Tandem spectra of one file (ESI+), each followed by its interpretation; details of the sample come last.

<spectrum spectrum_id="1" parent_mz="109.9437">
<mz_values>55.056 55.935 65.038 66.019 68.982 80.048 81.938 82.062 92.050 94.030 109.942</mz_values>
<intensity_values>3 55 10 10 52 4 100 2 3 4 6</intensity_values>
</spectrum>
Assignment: Likely inorganic or metal-containing ion. Estimated probability 0.80.

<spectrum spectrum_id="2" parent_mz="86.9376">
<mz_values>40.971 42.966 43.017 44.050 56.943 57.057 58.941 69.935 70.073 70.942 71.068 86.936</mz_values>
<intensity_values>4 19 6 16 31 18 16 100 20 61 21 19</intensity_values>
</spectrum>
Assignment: No confident match or formula.

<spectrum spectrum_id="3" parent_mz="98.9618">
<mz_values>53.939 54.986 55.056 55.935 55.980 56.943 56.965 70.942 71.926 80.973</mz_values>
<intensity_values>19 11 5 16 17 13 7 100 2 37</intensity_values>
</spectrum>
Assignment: Likely inorganic or metal-containing ion. Estimated probability 0.80.

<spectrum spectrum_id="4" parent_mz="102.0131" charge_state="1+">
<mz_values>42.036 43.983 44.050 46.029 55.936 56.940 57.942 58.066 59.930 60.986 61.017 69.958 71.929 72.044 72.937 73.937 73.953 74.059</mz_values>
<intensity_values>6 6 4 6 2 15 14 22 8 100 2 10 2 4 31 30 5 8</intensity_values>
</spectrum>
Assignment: Likely inorganic or metal-containing ion. Estimated probability 0.80.

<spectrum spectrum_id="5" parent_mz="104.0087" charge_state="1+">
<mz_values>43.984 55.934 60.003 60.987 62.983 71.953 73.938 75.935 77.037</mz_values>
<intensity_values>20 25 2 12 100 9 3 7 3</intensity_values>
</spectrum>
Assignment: Likely inorganic or metal-containing ion. Estimated probability 0.80.

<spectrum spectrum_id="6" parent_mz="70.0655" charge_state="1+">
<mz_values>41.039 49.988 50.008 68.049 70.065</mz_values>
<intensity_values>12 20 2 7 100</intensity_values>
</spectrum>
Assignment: The ion is C4H8N+. A better scan would help confirm this.

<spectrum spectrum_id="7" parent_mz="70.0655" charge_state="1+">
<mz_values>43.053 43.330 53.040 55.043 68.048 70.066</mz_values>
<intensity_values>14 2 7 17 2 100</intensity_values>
<ann>"C3H7+ (HCN lost)" "" "" "" "" "C4H8N+ (precursor)"</ann>
</spectrum>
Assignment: Ion C4H8N+, likely [M+H]+ of C4H7N; structure open. Estimated probability 0.89.
Structure candidates for C4H7N [M+H]+, most likely first: 2-methylcycloprop-2-en-1-amine, CC1=CC1N 0.35; Butyronitrile, CCCC#N 0.09; 2-methylcyclopropen-1-amine, CC1=C(N)C1 0.03; not listed 0.53

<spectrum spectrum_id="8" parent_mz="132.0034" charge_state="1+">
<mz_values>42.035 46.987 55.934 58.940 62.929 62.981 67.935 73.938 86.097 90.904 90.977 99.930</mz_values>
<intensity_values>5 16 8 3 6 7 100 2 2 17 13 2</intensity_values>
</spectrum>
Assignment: Likely inorganic or metal-containing ion. Estimated probability 0.80.

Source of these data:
Source: Homo sapiens
Acquired on: 6545 Q-TOF LC/MS
Data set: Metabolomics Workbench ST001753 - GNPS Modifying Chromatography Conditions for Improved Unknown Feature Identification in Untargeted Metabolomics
